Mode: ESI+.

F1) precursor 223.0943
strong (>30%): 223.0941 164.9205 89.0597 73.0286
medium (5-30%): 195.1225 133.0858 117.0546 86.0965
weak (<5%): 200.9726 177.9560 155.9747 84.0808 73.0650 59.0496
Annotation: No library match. No formula scored well. Fragments with one fitting formula: 117.0546 C5H9O3+, 89.0597 C4H9O2+, 86.0965 C5H12N+, 84.0808 C5H10N+, 73.0650 C4H9O+, 73.0286 C3H5O2+, 59.0496 C3H7O+. Often a marker: 89.0597 (polyethylene glycol unit); isomers are possible. tR 1.4 min.

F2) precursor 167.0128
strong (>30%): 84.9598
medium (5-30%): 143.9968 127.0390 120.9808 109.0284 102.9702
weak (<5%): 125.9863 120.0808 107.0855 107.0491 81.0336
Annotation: Probably not a sample metabolite as such: calcium adduct ion, CaC5H7N2O2+. Estimated probability 0.61. tR 1.4 min.

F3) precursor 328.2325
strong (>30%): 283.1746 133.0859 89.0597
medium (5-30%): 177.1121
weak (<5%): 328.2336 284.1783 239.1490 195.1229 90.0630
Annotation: Tentatively CCOCCOCCOCCOCCOCCOCCO (C14H30O7, [M+NH4]+). Estimated probability 0.62. tR 1.4 min.
Chance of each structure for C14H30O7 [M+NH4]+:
- CCOCCOCCOCCOCCOCCOCCO (0.62)
- none of these (0.38)
Annotated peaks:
- 89.0597 C4H9O2+
- 177.1121 C8H17O4+
- 195.1229 C8H19O5+
- 283.1746 C12H27O7+ (C2H7N lost)
- 328.2336 precursor

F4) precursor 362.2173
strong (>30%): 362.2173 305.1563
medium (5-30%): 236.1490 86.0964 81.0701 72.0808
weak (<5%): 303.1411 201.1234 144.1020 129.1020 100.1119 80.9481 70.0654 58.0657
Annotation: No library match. No formula scored well. Fragments with one fitting formula: 144.1020 C7H14NO2+, 100.1119 C6H14N+, 86.0964 C5H12N+, 81.0701 C6H9+, 72.0808 C4H10N+, 70.0654 C4H8N+, 58.0657 C3H8N+. Often a marker: 86.0964 (leucine or isoleucine immonium); isomers are possible. tR 1.4 min.

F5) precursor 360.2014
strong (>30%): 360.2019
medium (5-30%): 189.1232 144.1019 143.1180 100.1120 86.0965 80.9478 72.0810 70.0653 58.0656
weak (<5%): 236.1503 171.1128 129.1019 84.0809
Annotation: Ion C17H30NO7+, likely [M+H]+ of C17H29NO7; structure open. A better scan would help confirm this. Estimated probability 0.78. tR 1.4 min.
Chance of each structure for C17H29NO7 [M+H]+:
- CC1(C)CC(OC(=O)CC(CC(=O)O)C(=O)O)CC(C)(C)N1CCO (in silico) (0.11)
- none of these (0.89)
Annotated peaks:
- 58.0656 C3H8N+
- 70.0653 C4H8N+
- 72.0810 C4H10N+
- 84.0809 C5H10N+
- 86.0965 C5H12N+
- 100.1120 C6H14N+
- 144.1019 C7H14NO2+
- 236.1503 C10H22NO5+
- 360.2019 precursor

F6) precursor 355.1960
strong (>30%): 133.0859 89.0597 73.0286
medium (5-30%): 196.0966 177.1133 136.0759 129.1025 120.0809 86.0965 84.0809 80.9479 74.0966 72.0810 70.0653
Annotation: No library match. No formula scored well. Fragments with one fitting formula: 136.0759 C8H10NO+, 129.1025 C6H13N2O+, 120.0809 C8H10N+, 89.0597 C4H9O2+, 86.0965 C5H12N+, 84.0809 C5H10N+, 74.0966 C4H12N+, 73.0286 C3H5O2+, 72.0810 C4H10N+, 70.0653 C4H8N+. Often a marker: 89.0597 (polyethylene glycol unit); isomers are possible. tR 1.4 min.

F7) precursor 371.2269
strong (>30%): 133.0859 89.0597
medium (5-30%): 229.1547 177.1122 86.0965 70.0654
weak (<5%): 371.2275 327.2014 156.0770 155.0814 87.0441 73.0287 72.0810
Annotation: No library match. No formula scored well. Fragments with one fitting formula: 89.0597 C4H9O2+, 86.0965 C5H12N+, 70.0654 C4H8N+. Often a marker: 89.0597 (polyethylene glycol unit), 70.0654 (proline immonium); isomers are possible. tR 1.5 min.

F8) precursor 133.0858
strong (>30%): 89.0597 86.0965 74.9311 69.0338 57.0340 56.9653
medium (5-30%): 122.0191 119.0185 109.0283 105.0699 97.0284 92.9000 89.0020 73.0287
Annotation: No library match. No formula scored well. Fragments with one fitting formula: 89.0597 C4H9O2+, 73.0287 C3H5O2+, 57.0340 C3H5O+. Often a marker: 89.0597 (polyethylene glycol unit); isomers are possible. tR 1.5 min.

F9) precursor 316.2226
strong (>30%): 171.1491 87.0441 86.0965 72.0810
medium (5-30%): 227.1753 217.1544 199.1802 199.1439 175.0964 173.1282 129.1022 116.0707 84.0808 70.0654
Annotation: Tentatively CC(C)C(N)C(=O)NC(C(=O)NC(C(=O)O)C(C)C)C(C)C or a related isomer (C15H29N3O4, [M+H]+). Class: Polypeptides. Estimated probability 0.68. tR 1.5 min.
Chance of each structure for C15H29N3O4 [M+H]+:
- CC(C)C(N)C(=O)NC(C(=O)NC(C(=O)O)C(C)C)C(C)C (0.68)
- none of these (0.32)
Annotated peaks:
- 70.0654 C4H8N+
- 72.0810 C4H10N+
- 84.0808 C5H10N+
- 86.0965 C5H12N+
- 87.0441 C4H7O2+
- 116.0707 C5H10NO2+
- 129.1022 C6H13N2O+
- 171.1491 C9H19N2O+
- 173.1282 C8H17N2O2+
- 175.0964 C8H15O4+
- 199.1439 C10H19N2O2+
- 199.1802 C11H23N2O+
- 217.1544 C10H21N2O3+ (C5H9NO lost)
- 227.1753 C12H23N2O2+ (C3H7NO2 lost)

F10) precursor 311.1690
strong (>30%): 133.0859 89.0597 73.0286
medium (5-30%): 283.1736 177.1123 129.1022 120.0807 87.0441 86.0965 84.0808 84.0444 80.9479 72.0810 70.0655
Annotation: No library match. No formula scored well. Fragments with one fitting formula: 129.1022 C6H13N2O+, 89.0597 C4H9O2+, 87.0441 C4H7O2+, 86.0965 C5H12N+, 84.0808 C5H10N+, 84.0444 C4H6NO+, 73.0286 C3H5O2+, 72.0810 C4H10N+, 70.0655 C4H8N+. Often a marker: 89.0597 (polyethylene glycol unit), 86.0965 (leucine or isoleucine immonium), 70.0655 (proline immonium); isomers are possible. tR 1.5 min.

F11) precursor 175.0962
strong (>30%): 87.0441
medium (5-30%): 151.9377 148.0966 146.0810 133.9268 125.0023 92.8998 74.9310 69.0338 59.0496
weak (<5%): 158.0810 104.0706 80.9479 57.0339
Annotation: Ion C8H15O4+, likely [M+H]+ of C8H14O4; structure open. Estimated probability 0.74. tR 1.5 min.
Chance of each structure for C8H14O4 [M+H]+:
- Fructone, CCOC(=O)CC1(C)OCCO1 (0.35)
- propyl 1,4-dioxane-2-carboxylate, CCCOC(=O)C1COCCO1 (0.13)
- propan-2-yl 1,4-dioxane-2-carboxylate, CC(C)OC(=O)C1COCCO1 (0.04)
- none of these (0.48)
Annotated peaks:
- 59.0496 C3H7O+
- 69.0338 C4H5O+
- 87.0441 C4H7O2+ (C4H8O2 lost)

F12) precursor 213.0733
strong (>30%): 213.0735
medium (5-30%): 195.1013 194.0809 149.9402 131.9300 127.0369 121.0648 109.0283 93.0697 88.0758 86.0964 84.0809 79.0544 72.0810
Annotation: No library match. No formula scored well. tR 1.6 min.

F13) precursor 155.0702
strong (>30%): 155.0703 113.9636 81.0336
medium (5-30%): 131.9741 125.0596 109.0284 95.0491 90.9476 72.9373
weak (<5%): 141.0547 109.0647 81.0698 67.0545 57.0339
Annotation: The ion is C8H11O3+. A better scan would help confirm this. Estimated probability 0.97. tR 1.6 min.
Chance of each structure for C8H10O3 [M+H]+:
- methyl 3-(furan-2-yl)propanoate, COC(=O)CCc1ccco1 (0.15)
- none of these (0.85)
Annotated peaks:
- 57.0339 C3H5O+ (C5H6O2 lost)
- 67.0545 C5H7+ (C3H4O3 lost)
- 81.0336 C5H5O+ (C3H6O2 lost)
- 95.0491 C6H7O+ (C2H4O2 lost)
- 109.0284 C6H5O2+ (C2H6O lost)
- 125.0596 C7H9O2+ (CH2O lost)
- 141.0547 C7H9O3+ (CH2 lost)
- 155.0703 precursor

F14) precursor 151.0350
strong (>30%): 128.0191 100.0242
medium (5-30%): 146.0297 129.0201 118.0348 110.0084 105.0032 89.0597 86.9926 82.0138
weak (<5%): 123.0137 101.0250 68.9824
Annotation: Probably not a sample metabolite as such: magnesium adduct ion, MgC5H7N2O2+. Estimated probability 0.79. tR 1.6 min.

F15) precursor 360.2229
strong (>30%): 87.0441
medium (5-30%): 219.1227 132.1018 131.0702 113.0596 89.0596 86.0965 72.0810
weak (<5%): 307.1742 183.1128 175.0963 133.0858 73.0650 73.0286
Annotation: Best ion formula, uncertain: C14H34NO9+. Estimated probability 0.58. tR 1.6 min.
Annotated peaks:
- 87.0441 C4H7O2+
- 89.0596 C4H9O2+
- 113.0596 C6H9O2+
- 131.0702 C6H11O3+
- 175.0963 C8H15O4+

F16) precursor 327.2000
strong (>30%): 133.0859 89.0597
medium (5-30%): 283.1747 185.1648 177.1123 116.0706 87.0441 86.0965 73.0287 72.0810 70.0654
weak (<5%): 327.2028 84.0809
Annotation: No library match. No formula scored well. Fragments with one fitting formula: 116.0706 C5H10NO2+, 89.0597 C4H9O2+, 87.0441 C4H7O2+, 86.0965 C5H12N+, 73.0287 C3H5O2+, 72.0810 C4H10N+, 70.0654 C4H8N+. Often a marker: 89.0597 (polyethylene glycol unit); isomers are possible. tR 1.6 min.

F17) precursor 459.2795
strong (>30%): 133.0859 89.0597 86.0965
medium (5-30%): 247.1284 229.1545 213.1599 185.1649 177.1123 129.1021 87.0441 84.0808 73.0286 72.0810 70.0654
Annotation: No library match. No formula scored well. Fragments with one fitting formula: 129.1021 C6H13N2O+, 89.0597 C4H9O2+, 87.0441 C4H7O2+, 86.0965 C5H12N+, 84.0808 C5H10N+, 73.0286 C3H5O2+, 72.0810 C4H10N+, 70.0654 C4H8N+. Often a marker: 89.0597 (polyethylene glycol unit), 70.0654 (proline immonium); isomers are possible. tR 1.6 min.

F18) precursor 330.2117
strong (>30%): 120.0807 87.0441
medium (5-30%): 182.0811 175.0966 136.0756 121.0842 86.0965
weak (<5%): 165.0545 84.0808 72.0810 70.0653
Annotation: Best ion formula, uncertain: C13H32NO8+. This ion alone may not settle the call. Estimated probability 0.81. tR 1.6 min.
Annotated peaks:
- 72.0810 C4H10N+
- 86.0965 C5H12N+
- 87.0441 C4H7O2+
- 120.0807 C8H10N+
- 136.0756 C8H10NO+
- 175.0966 C8H15O4+

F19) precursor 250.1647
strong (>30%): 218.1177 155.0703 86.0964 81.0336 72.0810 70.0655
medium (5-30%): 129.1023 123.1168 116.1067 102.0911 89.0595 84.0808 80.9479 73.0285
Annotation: Best ion formula, uncertain: C11H24NO5+. Estimated probability 0.57. tR 1.6 min.
Annotated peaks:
- 70.0655 C4H8N+
- 72.0810 C4H10N+
- 73.0285 C3H5O2+
- 81.0336 C5H5O+
- 84.0808 C5H10N+
- 86.0964 C5H12N+
- 89.0595 C4H9O2+
- 102.0911 C5H12NO+
- 116.1067 C6H14NO+
- 123.1168 C9H15+
- 155.0703 C8H11O3+ (C3H13NO2 lost)

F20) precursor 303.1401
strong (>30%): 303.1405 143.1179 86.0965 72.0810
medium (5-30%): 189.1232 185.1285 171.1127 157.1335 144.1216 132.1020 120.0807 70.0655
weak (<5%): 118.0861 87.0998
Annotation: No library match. No formula scored well. Fragments with one fitting formula: 86.0965 C5H12N+, 72.0810 C4H10N+, 70.0655 C4H8N+. Often a marker: 86.0965 (leucine or isoleucine immonium); isomers are possible. tR 1.7 min.

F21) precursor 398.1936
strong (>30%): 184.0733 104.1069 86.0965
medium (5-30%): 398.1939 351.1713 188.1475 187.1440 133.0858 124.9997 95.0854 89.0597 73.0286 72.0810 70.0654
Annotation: Tentatively the lipid LPC 8:1;O (C16H32NO8P, [M+H]+). Estimated probability 0.56. tR 1.7 min.
Annotated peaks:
- 70.0654 C4H8N+
- 72.0810 C4H10N+
- 73.0286 C3H5O2+
- 86.0965 C5H12N+
- 89.0597 C4H9O2+
- 95.0854 C7H11+
- 104.1069 C5H14NO+
- 124.9997 C2H6O4P+
- 184.0733 C5H15NO4P+
- 398.1939 precursor

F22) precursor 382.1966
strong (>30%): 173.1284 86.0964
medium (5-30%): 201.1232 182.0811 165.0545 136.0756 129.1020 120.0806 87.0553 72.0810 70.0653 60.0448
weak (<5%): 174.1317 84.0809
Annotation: Ion C18H28N3O6+, likely [M+H]+ of C18H27N3O6; structure open. Class: Polypeptides. Estimated probability 1.00. tR 1.7 min.
Chance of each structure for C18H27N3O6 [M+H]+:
- Ser-Leu-Tyr, CC(C)CC(NC(=O)C(N)CO)C(=O)NC(Cc1ccc(O)cc1)C(=O)O (0.30)
- Ser-Ile-Tyr, CCC(C)C(NC(=O)C(N)CO)C(=O)NC(Cc1ccc(O)cc1)C(=O)O (0.12)
- none of these (0.58)
Annotated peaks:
- 60.0448 C2H6NO+
- 70.0653 C4H8N+
- 72.0810 C4H10N+
- 84.0809 C5H10N+
- 86.0964 C5H12N+
- 87.0553 C3H7N2O+
- 120.0806 C8H10N+
- 129.1020 C6H13N2O+
- 136.0756 C8H10NO+
- 165.0545 C9H9O3+
- 173.1284 C8H17N2O2+
- 182.0811 C9H12NO3+
- 201.1232 C9H17N2O3+

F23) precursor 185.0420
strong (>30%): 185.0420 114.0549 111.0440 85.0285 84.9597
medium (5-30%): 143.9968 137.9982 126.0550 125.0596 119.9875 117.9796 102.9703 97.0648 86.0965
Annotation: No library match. No formula scored well. Fragments with one fitting formula: 85.0285 C4H5O2+. tR 1.7 min.

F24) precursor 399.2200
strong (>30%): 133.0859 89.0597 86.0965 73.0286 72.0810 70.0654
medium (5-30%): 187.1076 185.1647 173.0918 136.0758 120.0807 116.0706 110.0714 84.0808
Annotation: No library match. No formula scored well. Fragments with one fitting formula: 173.0918 C7H13N2O3+, 136.0758 C8H10NO+, 120.0807 C8H10N+, 116.0706 C5H10NO2+, 110.0714 C5H8N3+, 89.0597 C4H9O2+, 86.0965 C5H12N+, 84.0808 C5H10N+, 73.0286 C3H5O2+, 72.0810 C4H10N+, 70.0654 C4H8N+. Often a marker: 120.0807 (phenylalanine immonium), 110.0714 (histidine immonium), 89.0597 (polyethylene glycol unit); isomers are possible. tR 1.7 min.

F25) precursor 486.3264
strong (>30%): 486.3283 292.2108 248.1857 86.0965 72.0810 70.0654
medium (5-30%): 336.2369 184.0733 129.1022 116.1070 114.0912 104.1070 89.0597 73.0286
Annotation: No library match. Candidate ion formulas, none certain: C22H48NO10+ (score 0.41, explains 92%). Fragments with one fitting formula: 129.1022 C6H13N2O+, 116.1070 C6H14NO+, 114.0912 C6H12NO+, 104.1070 C5H14NO+, 89.0597 C4H9O2+, 86.0965 C5H12N+, 73.0286 C3H5O2+, 72.0810 C4H10N+, 70.0654 C4H8N+. Often a marker: 104.1070 (choline), 89.0597 (polyethylene glycol unit), 70.0654 (proline immonium); isomers are possible. tR 1.7 min.

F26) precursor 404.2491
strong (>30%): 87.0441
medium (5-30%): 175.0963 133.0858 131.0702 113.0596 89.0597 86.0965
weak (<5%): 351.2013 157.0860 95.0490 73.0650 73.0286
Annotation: Best ion formula, uncertain: C16H38NO10+. This ion alone may not settle the call. Estimated probability 0.85. tR 1.7 min.
Annotated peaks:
- 73.0286 C3H5O2+
- 86.0965 C5H12N+
- 87.0441 C4H7O2+
- 89.0597 C4H9O2+
- 113.0596 C6H9O2+
- 131.0702 C6H11O3+
- 175.0963 C8H15O4+

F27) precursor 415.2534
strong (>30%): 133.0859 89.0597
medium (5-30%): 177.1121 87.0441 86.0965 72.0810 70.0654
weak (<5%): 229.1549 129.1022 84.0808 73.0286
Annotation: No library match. No formula scored well. Fragments with one fitting formula: 89.0597 C4H9O2+, 87.0441 C4H7O2+, 86.0965 C5H12N+, 72.0810 C4H10N+, 70.0654 C4H8N+. Often a marker: 89.0597 (polyethylene glycol unit), 86.0965 (leucine or isoleucine immonium); isomers are possible. tR 1.7 min.

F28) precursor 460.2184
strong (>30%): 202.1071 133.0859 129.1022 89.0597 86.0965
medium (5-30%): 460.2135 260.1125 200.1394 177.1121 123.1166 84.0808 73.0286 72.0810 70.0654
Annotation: Best ion formula, uncertain: C25H31N3NaO4+. A better scan would help confirm this. Estimated probability 0.74. tR 1.8 min.
Chance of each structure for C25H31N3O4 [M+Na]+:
- Dicoumaroyl Spermidine, O=C(C=Cc1ccc(O)cc1)NCCCCNCCCNC(=O)C=Cc1ccc(O)cc1 (0.09)
- O=C1CC(c2ccc(O)cc2)NCCCN(C(=O)C=Cc2ccc(O)cc2)CCCCN1 (0.08)
- Lunarine, O=C1CCC23C=CC(=O)NCCCCNCCCNC(=O)C=Cc4ccc(c2c4)OC3C1 (0.05)
- none of these (0.78)
Annotated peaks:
- 70.0654 C4H8N+
- 72.0810 C4H10N+
- 73.0286 C3H5O2+
- 84.0808 C5H10N+
- 86.0965 C5H12N+
- 123.1166 C9H15+
- 129.1022 C6H13N2O+
- 200.1394 C9H18N3O2+
- 202.1071 C9H16NO4+
- 260.1125 C12H17N2NaO3+•

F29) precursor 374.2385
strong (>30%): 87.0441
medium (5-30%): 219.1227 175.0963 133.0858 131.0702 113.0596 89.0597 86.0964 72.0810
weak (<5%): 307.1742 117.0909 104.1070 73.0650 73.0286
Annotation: Best ion formula, uncertain: C15H36NO9+. Estimated probability 0.66. tR 1.8 min.
Chance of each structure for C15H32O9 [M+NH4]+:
- COC(O)COCCOCCOCCOCCOCCOCCO (0.41)
- none of these (0.59)
Annotated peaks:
- 87.0441 C4H7O2+
- 89.0597 C4H9O2+
- 113.0596 C6H9O2+
- 131.0702 C6H11O3+
- 175.0963 C8H15O4+
- 307.1742 C14H27O7+ (CH9NO2 lost)

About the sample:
Source given for the study: environmental samples
MS platform: Q Exactive
Preparation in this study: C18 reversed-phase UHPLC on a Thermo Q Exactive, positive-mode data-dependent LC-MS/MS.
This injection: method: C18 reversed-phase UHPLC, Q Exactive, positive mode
Project: EMP 500 Metabolomics
